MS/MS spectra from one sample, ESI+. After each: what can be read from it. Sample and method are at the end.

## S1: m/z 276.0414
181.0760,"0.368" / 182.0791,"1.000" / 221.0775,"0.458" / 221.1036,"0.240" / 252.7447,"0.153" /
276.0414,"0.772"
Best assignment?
The ion is C10H11N3NaO3S+. This ion alone may not settle the call. Retention time: 3.0 min.

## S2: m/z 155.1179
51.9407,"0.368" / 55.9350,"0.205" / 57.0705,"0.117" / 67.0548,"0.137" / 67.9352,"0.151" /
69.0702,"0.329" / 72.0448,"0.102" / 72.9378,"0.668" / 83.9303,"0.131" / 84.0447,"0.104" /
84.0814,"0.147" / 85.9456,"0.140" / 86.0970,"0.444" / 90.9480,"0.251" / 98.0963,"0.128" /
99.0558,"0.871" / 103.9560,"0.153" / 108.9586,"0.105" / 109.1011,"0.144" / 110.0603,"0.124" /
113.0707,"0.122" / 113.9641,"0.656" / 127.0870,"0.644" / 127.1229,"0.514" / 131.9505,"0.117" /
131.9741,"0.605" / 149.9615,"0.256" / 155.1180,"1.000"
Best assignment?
Losses from the precursor: CO to 127.1229, C2H4 to 127.0870, C2H7N to 110.0603, C4H8 to 99.0558. The ion is C8H15N2O+. A better scan would help confirm this. Retention time: 0.8 min.

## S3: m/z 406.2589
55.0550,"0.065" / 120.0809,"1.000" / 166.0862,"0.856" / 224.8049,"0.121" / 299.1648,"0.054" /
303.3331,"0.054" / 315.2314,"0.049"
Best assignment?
Ion C23H36NO5+, likely [M+H]+ of C23H35NO5; structure open. Retention time: 5.5 min.
Chance of each structure for C23H35NO5 [M+H]+: O=C(O)CCCCCCCCCCCCC(=O)NC(Cc1ccccc1)C(=O)O (in silico) (0.19) | C=CCCCCCCCCC(=O)NC(Cc1ccccc1)C(=O)OCC(O)CO (0.06) | something else (0.75)

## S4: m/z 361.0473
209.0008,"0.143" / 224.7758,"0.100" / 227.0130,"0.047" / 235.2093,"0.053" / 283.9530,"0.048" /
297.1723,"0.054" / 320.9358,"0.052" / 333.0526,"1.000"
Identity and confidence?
Losses from the precursor: CO to 333.0526. Ranked ion formulas (unconfirmed): C18H14ClO6+ (score 0.21, explains 57%). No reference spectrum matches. Retention time: 1.4 min.

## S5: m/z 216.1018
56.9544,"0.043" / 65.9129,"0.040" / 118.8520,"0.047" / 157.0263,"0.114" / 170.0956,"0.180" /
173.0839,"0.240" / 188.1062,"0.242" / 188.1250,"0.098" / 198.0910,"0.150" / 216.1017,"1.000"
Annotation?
Losses from the precursor: H2O to 198.0910, CO to 188.1062, CH2O2 to 170.0956. Best ion formula, uncertain: C13H14NO2+. This spectrum alone may not be enough to confirm it. Retention time: 3.7 min.

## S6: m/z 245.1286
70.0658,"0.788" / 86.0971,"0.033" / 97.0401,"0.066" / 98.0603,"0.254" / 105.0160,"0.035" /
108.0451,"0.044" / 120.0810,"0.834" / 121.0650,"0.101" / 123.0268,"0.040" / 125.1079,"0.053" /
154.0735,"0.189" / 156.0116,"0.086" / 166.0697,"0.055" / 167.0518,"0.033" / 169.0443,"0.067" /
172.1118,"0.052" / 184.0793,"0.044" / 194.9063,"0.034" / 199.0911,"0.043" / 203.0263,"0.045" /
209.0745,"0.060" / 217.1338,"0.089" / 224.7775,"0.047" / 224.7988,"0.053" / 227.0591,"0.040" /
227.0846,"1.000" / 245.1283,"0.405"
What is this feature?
Ion C14H17N2O2+, likely [M+H]+ of C14H16N2O2; structure open. Likely class: Carboxylic acids and derivatives. Retention time: 2.2 min.
Chance of each structure: cyclo(L-Phe-D-Pro), O=C1NC(Cc2ccccc2)C(=O)N2CCCC12 as [M+H]+ (0.36) | Prolylyphenylalanine, O=C(O)C(Cc1ccccc1)NC(=O)C1CCCN1 as [M+H-H2O]+ (0.06) | something else (0.58)

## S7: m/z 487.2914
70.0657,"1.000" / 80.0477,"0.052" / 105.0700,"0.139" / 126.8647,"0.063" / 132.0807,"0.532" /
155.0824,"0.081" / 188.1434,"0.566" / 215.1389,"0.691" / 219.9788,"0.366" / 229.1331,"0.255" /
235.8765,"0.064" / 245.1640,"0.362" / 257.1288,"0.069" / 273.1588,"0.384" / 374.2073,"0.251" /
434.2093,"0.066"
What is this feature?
Ion C26H39N4O5+, likely [M+H]+ of C26H38N4O5; structure open. Retention time: 3.5 min.

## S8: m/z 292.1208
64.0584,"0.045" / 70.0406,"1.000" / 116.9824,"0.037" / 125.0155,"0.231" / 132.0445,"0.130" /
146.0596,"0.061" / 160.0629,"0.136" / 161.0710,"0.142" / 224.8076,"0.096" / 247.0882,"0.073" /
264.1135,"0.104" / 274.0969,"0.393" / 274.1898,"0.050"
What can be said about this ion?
[M+H]+ of C15H18ClN3O; best candidate, uncertain: Uniconazole, CC(C)(C)C(O)C(=Cc1ccc(Cl)cc1)n1cncn1. Likely class: Benzene and substituted derivatives. Retention time: 3.4 min.
Chance of each structure for C15H18ClN3O [M+H]+: Uniconazole, CC(C)(C)C(O)C(=Cc1ccc(Cl)cc1)n1cncn1 (0.67) | something else (0.33)

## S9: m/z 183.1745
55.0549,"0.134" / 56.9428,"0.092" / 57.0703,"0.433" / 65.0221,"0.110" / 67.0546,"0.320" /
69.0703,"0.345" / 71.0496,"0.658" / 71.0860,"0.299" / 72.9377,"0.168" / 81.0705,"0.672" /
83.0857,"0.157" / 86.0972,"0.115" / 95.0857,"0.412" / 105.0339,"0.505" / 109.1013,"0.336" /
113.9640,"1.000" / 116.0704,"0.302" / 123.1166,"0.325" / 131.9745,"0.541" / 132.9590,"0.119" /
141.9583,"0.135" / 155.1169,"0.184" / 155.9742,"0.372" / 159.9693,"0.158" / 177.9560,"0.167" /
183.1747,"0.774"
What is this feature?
By mass alone: 109.1013 C8H13+, 95.0857 C7H11+, 71.0496 C4H7O+, 69.0703 C5H9+, 57.0703 C4H9+. Formula: undetermined. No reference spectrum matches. Retention time: 5.4 min.

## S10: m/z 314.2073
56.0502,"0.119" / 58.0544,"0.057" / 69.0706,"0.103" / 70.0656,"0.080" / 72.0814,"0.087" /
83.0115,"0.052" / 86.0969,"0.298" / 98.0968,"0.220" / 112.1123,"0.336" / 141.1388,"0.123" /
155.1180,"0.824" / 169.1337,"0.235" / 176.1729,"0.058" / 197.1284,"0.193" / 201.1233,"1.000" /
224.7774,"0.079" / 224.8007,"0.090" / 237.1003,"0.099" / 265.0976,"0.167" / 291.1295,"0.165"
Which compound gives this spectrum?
Ion C15H28N3O4+, likely [M+H]+ of C15H27N3O4; structure open. Likely class: Carboxylic acids and derivatives. Retention time: 2.3 min.

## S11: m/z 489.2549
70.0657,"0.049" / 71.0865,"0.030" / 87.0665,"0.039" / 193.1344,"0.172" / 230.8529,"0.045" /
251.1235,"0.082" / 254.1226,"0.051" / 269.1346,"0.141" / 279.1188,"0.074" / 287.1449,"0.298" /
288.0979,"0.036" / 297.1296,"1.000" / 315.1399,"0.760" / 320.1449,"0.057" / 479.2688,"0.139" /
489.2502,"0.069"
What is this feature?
Ranked ion formulas (unconfirmed): C21H37N4O9+ (score 0.08, explains 76%). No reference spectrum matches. Retention time: 2.2 min.

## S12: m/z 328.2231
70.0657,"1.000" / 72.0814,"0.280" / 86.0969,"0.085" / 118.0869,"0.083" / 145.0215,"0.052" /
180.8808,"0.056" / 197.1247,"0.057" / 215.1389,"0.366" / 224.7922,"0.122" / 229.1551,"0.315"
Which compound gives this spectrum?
[M+H]+ of C16H29N3O4; a weak lead is CCC(C)C(NC(=O)C1CCCN1C(=O)C(N)C(C)C)C(=O)O or something close to it. Retention time: 2.1 min.
Chance of each structure for C16H29N3O4 [M+H]+: Ile-Pro-Val, CCC(C)C(N)C(=O)N1CCCC1C(=O)NC(C(=O)O)C(C)C (0.28) | Leu-Pro-Val, CC(C)CC(N)C(=O)N1CCCC1C(=O)NC(C(=O)O)C(C)C (0.10) | CCC(C)C(NC(=O)C1CCCN1C(=O)C(N)C(C)C)C(=O)O (0.03) | something else (0.59)

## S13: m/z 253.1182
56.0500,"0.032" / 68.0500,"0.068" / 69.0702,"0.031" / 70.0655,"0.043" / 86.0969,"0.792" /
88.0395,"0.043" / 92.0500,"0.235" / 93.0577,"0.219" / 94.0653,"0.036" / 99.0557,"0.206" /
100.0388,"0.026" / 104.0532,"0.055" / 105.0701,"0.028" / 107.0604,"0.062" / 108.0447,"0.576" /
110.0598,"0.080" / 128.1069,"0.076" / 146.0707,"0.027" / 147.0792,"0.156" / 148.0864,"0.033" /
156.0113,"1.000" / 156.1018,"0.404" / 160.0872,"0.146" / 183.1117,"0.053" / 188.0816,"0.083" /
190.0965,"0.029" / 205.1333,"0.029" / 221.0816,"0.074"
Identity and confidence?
The ion is C12H17N2O4+. Likely class: Carboxylic acids and derivatives. A better scan would help confirm this. Retention time: 2.8 min.

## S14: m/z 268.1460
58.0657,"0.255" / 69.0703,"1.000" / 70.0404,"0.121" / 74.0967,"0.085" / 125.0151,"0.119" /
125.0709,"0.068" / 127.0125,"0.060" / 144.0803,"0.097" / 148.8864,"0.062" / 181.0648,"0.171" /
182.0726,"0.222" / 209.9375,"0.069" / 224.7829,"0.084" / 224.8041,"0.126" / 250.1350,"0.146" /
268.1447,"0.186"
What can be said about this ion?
Losses from the precursor: H2O to 250.1350. By mass alone: 125.0709 C6H9N2O+, 74.0967 C4H12N+, 70.0404 C2H4N3+, 69.0703 C5H9+, 58.0657 C3H8N+. Ranked ion formulas (unconfirmed): C15H23ClNO+ (score 0.22, explains 37%); C14H23NO2P+ (score 0.16, explains 59%). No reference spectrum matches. Retention time: 3.7 min.

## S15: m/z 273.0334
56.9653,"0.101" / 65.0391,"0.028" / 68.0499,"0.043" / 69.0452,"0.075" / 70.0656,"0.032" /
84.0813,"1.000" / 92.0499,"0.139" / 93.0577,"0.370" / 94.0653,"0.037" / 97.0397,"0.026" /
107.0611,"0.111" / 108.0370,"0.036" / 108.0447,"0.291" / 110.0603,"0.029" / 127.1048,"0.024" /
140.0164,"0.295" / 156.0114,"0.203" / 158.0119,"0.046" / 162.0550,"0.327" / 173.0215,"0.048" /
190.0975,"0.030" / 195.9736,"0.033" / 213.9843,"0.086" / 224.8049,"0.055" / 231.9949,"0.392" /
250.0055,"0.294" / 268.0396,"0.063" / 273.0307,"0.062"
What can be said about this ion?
By mass alone: 108.0447 C6H6NO+, 92.0499 C6H6N+, 69.0452 C3H5N2+. Formula: undetermined. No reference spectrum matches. Retention time: 2.8 min.

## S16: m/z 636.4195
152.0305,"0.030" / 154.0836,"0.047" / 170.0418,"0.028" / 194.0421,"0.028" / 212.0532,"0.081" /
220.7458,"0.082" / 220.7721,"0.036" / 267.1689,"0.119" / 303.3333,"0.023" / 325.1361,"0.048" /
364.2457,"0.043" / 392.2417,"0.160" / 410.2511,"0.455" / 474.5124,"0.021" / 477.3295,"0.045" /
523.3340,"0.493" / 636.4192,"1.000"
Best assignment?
Ion C32H59N3NaO8+, likely [M+Na]+ of C32H59N3O8; structure open. Retention time: 5.7 min.

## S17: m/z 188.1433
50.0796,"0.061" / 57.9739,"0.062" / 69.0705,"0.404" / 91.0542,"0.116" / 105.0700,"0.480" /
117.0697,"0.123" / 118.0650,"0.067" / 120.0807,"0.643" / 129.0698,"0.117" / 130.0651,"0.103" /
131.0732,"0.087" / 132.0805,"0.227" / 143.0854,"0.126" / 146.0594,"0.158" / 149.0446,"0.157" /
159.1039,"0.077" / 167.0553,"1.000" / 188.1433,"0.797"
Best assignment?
Losses from the precursor: C2H7N to 143.0854, C4H8 to 132.0805, C3H9N to 129.0698, C5H8 to 120.0807. The ion is C13H18N+. Retention time: 3.3 min.

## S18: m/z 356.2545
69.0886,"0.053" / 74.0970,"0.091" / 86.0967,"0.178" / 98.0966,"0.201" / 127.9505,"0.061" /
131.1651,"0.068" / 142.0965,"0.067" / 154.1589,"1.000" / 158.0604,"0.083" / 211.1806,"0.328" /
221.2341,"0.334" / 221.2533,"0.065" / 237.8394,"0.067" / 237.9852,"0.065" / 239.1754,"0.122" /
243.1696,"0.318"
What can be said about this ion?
Ion C18H34N3O4+, likely [M+H]+ of C18H33N3O4; structure open. Retention time: 3.3 min.

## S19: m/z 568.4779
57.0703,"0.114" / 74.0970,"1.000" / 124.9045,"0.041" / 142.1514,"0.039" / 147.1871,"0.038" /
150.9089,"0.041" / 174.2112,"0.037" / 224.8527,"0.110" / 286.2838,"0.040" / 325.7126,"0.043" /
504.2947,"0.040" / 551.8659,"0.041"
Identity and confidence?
By mass alone: 74.0970 C4H12N+, 57.0703 C4H9+. Formula: undetermined. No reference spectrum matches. Retention time: 5.9 min.

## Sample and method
Sample origin: Bacillus subtilis
Mass spectrometer: Q Exactive HF
Preparation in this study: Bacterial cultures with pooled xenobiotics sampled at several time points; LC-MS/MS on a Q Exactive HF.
Time: time point 6
Method: Q Exactive HF
Dataset: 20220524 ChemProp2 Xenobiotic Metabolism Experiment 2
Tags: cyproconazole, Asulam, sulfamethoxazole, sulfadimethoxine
